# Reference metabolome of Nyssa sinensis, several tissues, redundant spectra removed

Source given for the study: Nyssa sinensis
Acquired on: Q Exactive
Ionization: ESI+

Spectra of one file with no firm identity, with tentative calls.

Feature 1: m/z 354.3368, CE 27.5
+++, > 50 %:
354.3368 [C22H44NO2+ (precursor)]
++, 15–50 %:
58.0660 [C3H8N+]	69.0707 [C5H9+]	95.0861 [C7H11+]	336.3261 [C22H42NO+ loss of H2O]
+, ≤ 15 %:
55.0551 [C4H7+]	57.0708 [C4H9+]	67.0552 [C5H7+]	70.0660 [C4H8N+]	71.0864 [C5H11+]	81.0706 [C6H9+]	83.0863 [C6H11+]	97.1018 [C7H13+]	109.1016 [C8H13+]
Best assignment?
Likely formula C22H43NO2 ([M+H]+, ion C22H44NO2+). Estimated probability 0.75.

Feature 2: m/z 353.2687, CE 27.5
+++, > 50 %:
67.0551 [C5H7+]	79.0550 [C6H7+]	81.0706 [C6H9+]	93.0705 [C7H9+]	95.0862 [C7H11+]	144.0810	261.2217 [C18H29O+ loss of C3H8O3]
++, 15–50 %:
91.0549 [C7H7+]	107.0861 [C8H11+]	109.1016 [C8H13+]	121.1016 [C9H13+]	135.1169 [C10H15+]	243.2113 [C18H27+]	353.2693 [C21H37O4+ (precursor)]
Annotation?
Tentatively the lipid MG 18:3 (C21H36O4, [M+H]+). Estimated probability 0.57.

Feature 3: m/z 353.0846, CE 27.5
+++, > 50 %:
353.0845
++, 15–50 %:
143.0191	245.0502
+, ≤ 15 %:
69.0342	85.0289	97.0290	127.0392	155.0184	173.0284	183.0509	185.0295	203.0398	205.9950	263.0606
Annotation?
Low-mass fragments fit 127.0392 C6H7O3+, 97.0290 C5H5O2+, 85.0289 C4H5O2+, 69.0342 C4H5O+.

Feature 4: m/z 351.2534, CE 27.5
+++, > 50 %:
67.0551 [C5H7+]	79.0550 [C6H7+]	81.0707 [C6H9+]	91.0550 [C7H7+]	93.0706 [C7H9+]	95.0862 [C7H11+]	107.0861 [C8H11+]	179.1434 [C12H19O+]	265.0975	351.2532 [C21H35O4+ (precursor)]
++, 15–50 %:
71.0865 [C5H11+]	105.0704 [C8H9+]	135.1171 [C10H15+]	277.2165 [C18H29O2+ loss of C3H6O2]
What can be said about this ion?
Tentatively the lipid MG 18:3;O (C21H36O5, [M+H-H2O]+). Estimated probability 0.63.

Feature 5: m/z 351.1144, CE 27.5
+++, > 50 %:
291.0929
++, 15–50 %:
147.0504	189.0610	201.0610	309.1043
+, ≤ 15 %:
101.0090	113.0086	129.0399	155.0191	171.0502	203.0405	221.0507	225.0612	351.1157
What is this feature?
Neutral losses: C2H2O to 309.1043, C2H4O2 to 291.0929, C6H10O5 to 189.0610, C6H12O6 to 171.0502.

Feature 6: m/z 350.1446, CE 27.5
+++, > 50 %:
139.0391 [C7H7O3+]	171.0652 [C8H11O4+]
++, 15–50 %:
85.0290 [C4H5O2+]	111.0444 [C6H7O2+]	163.0390 [C9H7O3+]
+, ≤ 15 %:
65.0393 [C5H5+]	83.0499 [C5H7O+]	145.0491 [C6H9O4+]	159.0671	178.0820
Identity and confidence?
Tentatively COc1ccc(O)c(OC2OC(CO)C(O)C(O)C2O)c1OC or a related isomer (C14H20O9, [M+NH4]+). Likely class: Organooxygen compounds. Estimated probability 0.51.
Chance of each structure for C14H20O9 [M+NH4]+: Koaburaside, COc1cc(OC2OC(CO)C(O)C(O)C2O)cc(OC)c1O (0.23); Leonuriside A, COc1cc(O)cc(OC)c1OC1OC(CO)C(O)C(O)C1O (0.10); COc1ccc(O)c(OC2OC(CO)C(O)C(O)C2O)c1OC (0.05); something else (0.62)

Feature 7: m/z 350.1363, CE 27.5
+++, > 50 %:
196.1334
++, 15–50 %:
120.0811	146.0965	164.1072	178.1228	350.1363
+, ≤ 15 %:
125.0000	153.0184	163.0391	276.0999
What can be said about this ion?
Ranked ion formulas (unconfirmed): C19H21NNaO4+, score 0.11; C14H25NO7P+, score 0.09. Low-mass fragments fit 164.1072 C10H14NO+, 146.0965 C10H12N+, 120.0811 C8H10N+. Often a marker: 120.0811 (phenylalanine immonium); isomers are possible.

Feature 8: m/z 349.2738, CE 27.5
+++, > 50 %:
179.1432 [C12H19O+]	349.2746 [C22H37O3+ (precursor)]
++, 15–50 %:
109.0652 [C7H9O+]	123.0807 [C8H11O+]
+, ≤ 15 %:
67.0551 [C5H7+]	69.0707 [C5H9+]	79.0550 [C6H7+]	81.0706 [C6H9+]	93.0705 [C7H9+]	95.0861 [C7H11+]	105.0703 [C8H9+]	107.0860 [C8H11+]	119.0859 [C9H11+]	121.1016 [C9H13+]
What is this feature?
Tentatively 12,15-Epoxy-13,14-dimethyleicosa-10,12,14-trienoic acid, CCCCCc1oc(C=CCCCCCCCCC(=O)O)c(C)c1C or a related isomer (C22H36O3, [M+H]+). Likely class: Fatty Acyls. Estimated probability 0.54.
Chance of each structure for C22H36O3 [M+H]+: 12,15-Epoxy-13,14-dimethyleicosa-10,12,14-trienoic acid, CCCCCc1oc(C=CCCCCCCCCC(=O)O)c(C)c1C (0.54); something else (0.46)

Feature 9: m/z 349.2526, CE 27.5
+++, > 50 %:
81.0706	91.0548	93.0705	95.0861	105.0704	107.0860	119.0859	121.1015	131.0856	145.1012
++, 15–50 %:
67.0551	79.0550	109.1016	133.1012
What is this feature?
Ranked ion formulas (unconfirmed): C25H33O+, score 0.82. If C25H33O+: fragments: 145.1012 C11H13+, 133.1012 C10H13+, 131.0856 C10H11+, 121.1015 C9H13+, 119.0859 C9H11+, 109.1016 C8H13+, 107.0860 C8H11+, 105.0704 C8H9+, 95.0861 C7H11+, 93.0705 C7H9+, 91.0548 C7H7+, 81.0706 C6H9+, 79.0550 C6H7+, 67.0551 C5H7+.

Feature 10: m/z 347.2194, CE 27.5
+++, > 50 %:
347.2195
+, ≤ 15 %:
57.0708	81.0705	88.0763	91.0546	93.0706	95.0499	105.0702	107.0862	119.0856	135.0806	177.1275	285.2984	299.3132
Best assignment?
Low-mass fragments fit 135.0806 C9H11O+, 119.0856 C9H11+, 107.0862 C8H11+, 105.0702 C8H9+, 95.0499 C6H7O+, 93.0706 C7H9+, 91.0546 C7H7+, 88.0763 C4H10NO+, 81.0705 C6H9+. Often a marker: 91.0546 (benzyl or tropylium); isomers are possible.

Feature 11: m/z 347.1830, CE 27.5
+++, > 50 %:
301.1411 [C16H22NaO4+ loss of C2H6O]
++, 15–50 %:
187.0731 [C10H12NaO2+]	347.1832 [C18H28NaO5+ (precursor)]
What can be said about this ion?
Tentative composition C18H28NaO5+. Estimated probability 0.68.

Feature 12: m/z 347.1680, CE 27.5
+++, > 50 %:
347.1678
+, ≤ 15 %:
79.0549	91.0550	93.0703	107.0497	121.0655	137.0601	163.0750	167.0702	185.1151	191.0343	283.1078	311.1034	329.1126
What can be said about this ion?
Neutral losses: C6H10O5 to 185.1151. Low-mass fragments fit 137.0601 C8H9O2+, 121.0655 C8H9O+, 107.0497 C7H7O+, 93.0703 C7H9+, 91.0550 C7H7+, 79.0549 C6H7+. Often a marker: 91.0550 (benzyl or tropylium); isomers are possible.

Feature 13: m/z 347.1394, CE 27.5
+++, > 50 %:
347.1393 [C21H19N2O3+ (precursor)]
++, 15–50 %:
259.1232 [C18H15N2+ loss of C3H4O3]
+, ≤ 15 %:
105.0705 [C8H9+]	244.0999 [C17H12N2+•]	245.1074 [C17H13N2+]	258.1162	272.0938	287.1180 [C19H15N2O+ loss of C2H4O2]	289.1333 [C19H17N2O+ loss of C2H2O2]	315.1123 [C20H15N2O2+ loss of CH4O]	317.1283 [C20H17N2O2+ loss of CH2O]	319.1425
Which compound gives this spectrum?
Likely formula C21H18N2O3 ([M+H]+, ion C21H19N2O3+). Estimated probability 0.83.

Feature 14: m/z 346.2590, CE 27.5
+++, > 50 %:
67.0551 [C5H7+]	109.1017 [C8H13+]	173.1174 [C9H17O3+]
++, 15–50 %:
55.0550 [C4H7+]	69.0707 [C5H9+]	79.0550 [C6H7+]	81.0706 [C6H9+]	93.0705 [C7H9+]	95.0860 [C7H11+]	97.1015 [C7H13+]	105.0705 [C8H9+]	107.0860 [C8H11+]	155.1067 [C9H15O2+]	275.2010 [C18H27O2+ loss of H9NO3]
Best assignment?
Likely formula C18H32O5 ([M+NH4]+, ion C18H36NO5+). Estimated probability 0.85.

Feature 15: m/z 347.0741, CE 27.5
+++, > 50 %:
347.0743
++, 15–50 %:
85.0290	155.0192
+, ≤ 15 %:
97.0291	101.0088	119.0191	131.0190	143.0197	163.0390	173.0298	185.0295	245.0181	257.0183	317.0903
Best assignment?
Low-mass fragments fit 97.0291 C5H5O2+, 85.0290 C4H5O2+.

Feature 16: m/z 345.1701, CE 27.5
+++, > 50 %:
137.0600 [C8H9O2+]	163.0756 [C10H11O2+]	177.0913 [C11H13O2+]
++, 15–50 %:
103.0548 [C8H7+]	131.0496 [C9H7O+]	144.0808	151.0754 [C9H11O2+]	191.0700 [C11H11O3+]	313.1065
+, ≤ 15 %:
107.0496 [C7H7O+]	121.0649 [C8H9O+]	195.1014 [C11H15O3+]	285.1133 [C17H17O4+ loss of C3H8O]	299.0918
What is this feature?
Likely formula C20H24O5 ([M+H]+, ion C20H25O5+). Estimated probability 0.88.

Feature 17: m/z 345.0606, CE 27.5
+++, > 50 %:
345.0607 [C17H13O8+ (precursor)]
++, 15–50 %:
313.0343 [C16H9O7+ loss of CH4O]	315.0136	330.0372 [C16H10O8+•]
+, ≤ 15 %:
201.0549 [C12H9O3+]	229.0496 [C13H9O4+]	231.0293 [C12H7O5+]	242.0208	259.0236 [C13H7O6+ loss of C4H6O2]	270.0164	285.0393 [C15H9O6+ loss of C2H4O2]	287.0186	314.0415	329.0302 [C16H9O8+ loss of CH4]
Which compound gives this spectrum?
Tentatively COc1cc2c(=O)oc3c(OC)c(O)cc4c(=O)oc(c1OC)c2c34 or a related isomer (C17H12O8, [M+H]+). Estimated probability 0.50.
Chance of each structure for C17H12O8 [M+H]+: COc1cc2c(=O)oc3c(OC)c(O)cc4c(=O)oc(c1OC)c2c34 (0.37); COc1c(OC)c2oc(=O)c3cc(O)c(O)c4oc(=O)c(c1C)c2c43 (0.13); COc1cc2c(=O)oc3c(OC)c(OC)cc4c(=O)oc(c1O)c2c34 (0.10); COc1cc2oc(=O)c3c(OC)c(O)cc4oc(=O)c(c1OC)c2c43 (0.03); something else (0.37)

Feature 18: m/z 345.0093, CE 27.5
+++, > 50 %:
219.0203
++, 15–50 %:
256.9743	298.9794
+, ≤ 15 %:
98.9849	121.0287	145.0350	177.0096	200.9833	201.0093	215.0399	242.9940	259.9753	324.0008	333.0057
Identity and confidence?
Ranked ion formulas (unconfirmed): C13H8ClF2N2O5+, score 0.22.

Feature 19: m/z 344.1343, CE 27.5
+++, > 50 %:
147.0442 [C9H7O2+]
++, 15–50 %:
85.0291 [C4H5O2+]	119.0495 [C8H7O+]	165.0549 [C9H9O3+]
+, ≤ 15 %:
91.0547 [C7H7+]	120.0811	123.0443 [C7H7O2+]	284.1276
Best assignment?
Tentatively Coumaroyl Hexoside, O=C(C=Cc1ccc(O)cc1)OC1OC(CO)C(O)C(O)C1O or a related isomer (C15H18O8, [M+NH4]+). Estimated probability 0.54.
Chance of each structure for C15H18O8 [M+NH4]+: Coumaroyl Hexoside, O=C(C=Cc1ccc(O)cc1)OC1OC(CO)C(O)C(O)C1O (0.54); O=C(C=Cc1ccccc1O)OC1OC(CO)C(O)C(O)C1O (0.05); O=C(C=Cc1ccc(O)cc1)OCC1OC(O)C(O)C(O)C1O (0.04); O=C(O)C=Cc1ccc(OC2OC(CO)C(O)C(O)C2O)cc1 (0.04); something else (0.33)

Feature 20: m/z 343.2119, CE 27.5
+++, > 50 %:
55.0551 [C4H7+]	67.0550 [C5H7+]	79.0549 [C6H7+]	83.0862 [C6H11+]	97.1017 [C7H13+]	125.0964 [C8H13O+]	189.1122 [C9H17O4+]	289.1797 [C18H25O3+ loss of 3 H2O]
++, 15–50 %:
81.0706 [C6H9+]	93.0704 [C7H9+]	107.0859 [C8H11+]	137.0963 [C9H13O+]	139.0754 [C8H11O2+]	144.0810
Best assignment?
Likely formula C18H30O6 ([M+H]+, ion C18H31O6+). Estimated probability 0.74.

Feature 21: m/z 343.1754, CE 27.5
+++, > 50 %:
163.1119 [C11H15O+]
++, 15–50 %:
69.0343 [C4H5O+]	85.0291 [C4H5O2+]	95.0497 [C6H7O+]	145.1013 [C11H13+]	181.1226 [C11H17O2+]
+, ≤ 15 %:
81.0706 [C6H9+]	93.0706 [C7H9+]	97.0289 [C5H5O2+]	105.0702 [C8H9+]	107.0860 [C8H11+]	121.1016 [C9H13+]	125.0601 [C7H9O2+]	145.0496 [C6H9O4+]
Identity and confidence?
Likely formula C17H26O7 ([M+H]+, ion C17H27O7+). Estimated probability 0.75.
Chance of each structure for C17H26O7 [M+H]+: Jasmolone glucoside, CCC=CCC1=C(C)C(OC2OC(CO)C(O)C(O)C2O)CC1=O (0.13); something else (0.87)

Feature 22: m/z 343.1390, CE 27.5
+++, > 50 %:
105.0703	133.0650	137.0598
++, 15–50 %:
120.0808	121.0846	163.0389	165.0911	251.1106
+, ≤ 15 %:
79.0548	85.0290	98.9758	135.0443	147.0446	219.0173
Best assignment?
Ranked ion formulas (unconfirmed): C16H23O8+, score 0.74. The first would be C16H22O8 as [M+H]+. If C16H23O8+: fragment formulas: 165.0911 C10H13O2+, 163.0389 C9H7O3+, 147.0446 C9H7O2+, 137.0598 C8H9O2+, 135.0443 C8H7O2+, 133.0650 C9H9O+, 105.0703 C8H9+, 85.0290 C4H5O2+, 79.0548 C6H7+.

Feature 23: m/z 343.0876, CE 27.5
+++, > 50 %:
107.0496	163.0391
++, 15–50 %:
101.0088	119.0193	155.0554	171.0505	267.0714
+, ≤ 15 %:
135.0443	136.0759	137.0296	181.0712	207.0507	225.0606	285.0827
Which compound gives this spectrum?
Low-mass fragments fit 136.0759 C8H10NO+, 107.0496 C7H7O+.

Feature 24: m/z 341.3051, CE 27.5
+++, > 50 %:
57.0708 [C4H9+]	341.3051 [C21H41O3+ (precursor)]
++, 15–50 %:
57.0344 [C3H5O+]	71.0863 [C5H11+]	81.0706 [C6H9+]	85.1018 [C6H13+]	95.0861 [C7H11+]
+, ≤ 15 %:
55.0551 [C4H7+]	67.0551 [C5H7+]	69.0707 [C5H9+]	83.0862 [C6H11+]	97.1017 [C7H13+]	109.1016 [C8H13+]	285.2792 [C18H37O2+ loss of C3H4O]
Best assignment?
Likely the lipid MG 18:0 (C21H42O4, [M+H-H2O]+). Estimated probability 0.80.

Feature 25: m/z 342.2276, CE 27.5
+++, > 50 %:
55.0550 [C4H7+]	67.0550 [C5H7+]	69.0706 [C5H9+]	79.0551 [C6H7+]	81.0705 [C6H9+]	85.0288 [C4H5O2+]	91.0546 [C7H7+]	93.0703 [C7H9+]	95.0495 [C6H7O+]	97.1015 [C7H13+]	105.0702 [C8H9+]	107.0860 [C8H11+]	159.0800 [C11H11O+]
++, 15–50 %:
119.0855 [C9H11+]
What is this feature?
Likely formula C18H28O5 ([M+NH4]+, ion C18H32NO5+). Estimated probability 0.87.

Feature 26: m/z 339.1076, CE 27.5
+++, > 50 %:
147.0442 [C9H7O2+]
++, 15–50 %:
119.0495 [C8H7O+]
+, ≤ 15 %:
91.0548 [C7H7+]
Which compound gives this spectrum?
Tentatively O=C(C=Cc1ccc(O)cc1)OC1CC(O)(C(=O)O)CC(O)C1O (C16H18O8, [M+H]+). Estimated probability 0.50.
Chance of each structure for C16H18O8 [M+H]+: O=C(C=Cc1ccc(O)cc1)OC1CC(O)(C(=O)O)CC(O)C1O (0.50); 4-P-Coumaroylquinic acid, O=C(C=Cc1ccc(O)cc1)OC1C(O)CC(O)(C(=O)O)CC1O (0.12); something else (0.38)

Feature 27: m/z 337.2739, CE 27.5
+++, > 50 %:
67.0551 [C5H7+]	81.0706 [C6H9+]	95.0862 [C7H11+]	337.2741 [C21H37O3+ (precursor)]
++, 15–50 %:
55.0552 [C4H7+]	57.0344 [C3H5O+]	69.0707 [C5H9+]	79.0550 [C6H7+]	83.0862 [C6H11+]	93.0705 [C7H9+]	109.1016 [C8H13+]
+, ≤ 15 %:
91.0549 [C7H7+]	97.1018 [C7H13+]	107.0861 [C8H11+]
Annotation?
Likely the lipid MG 18:2 (C21H38O4, [M+H-H2O]+). Estimated probability 0.70.

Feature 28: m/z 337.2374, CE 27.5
+++, > 50 %:
57.0708 [C4H9+]	85.0655 [C5H9O+]	235.1694 [C15H23O2+]	319.2269 [C20H31O3+ loss of H2O]
++, 15–50 %:
109.0652 [C7H9O+]	135.0806 [C9H11O+]	337.2366 [C20H33O4+ (precursor)]
+, ≤ 15 %:
79.0549 [C6H7+]	81.0706 [C6H9+]	93.0705 [C7H9+]	95.0862 [C7H11+]	107.0861 [C8H11+]	123.0807 [C8H11O+]	163.0394 [C9H7O3+]
What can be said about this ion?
Likely formula C20H32O4 ([M+H]+, ion C20H33O4+). Estimated probability 0.74.

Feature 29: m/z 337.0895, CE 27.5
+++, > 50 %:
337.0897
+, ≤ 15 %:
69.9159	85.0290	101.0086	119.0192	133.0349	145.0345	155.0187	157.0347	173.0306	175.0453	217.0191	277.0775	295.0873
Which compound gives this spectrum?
Low-mass fragments fit 85.0290 C4H5O2+.
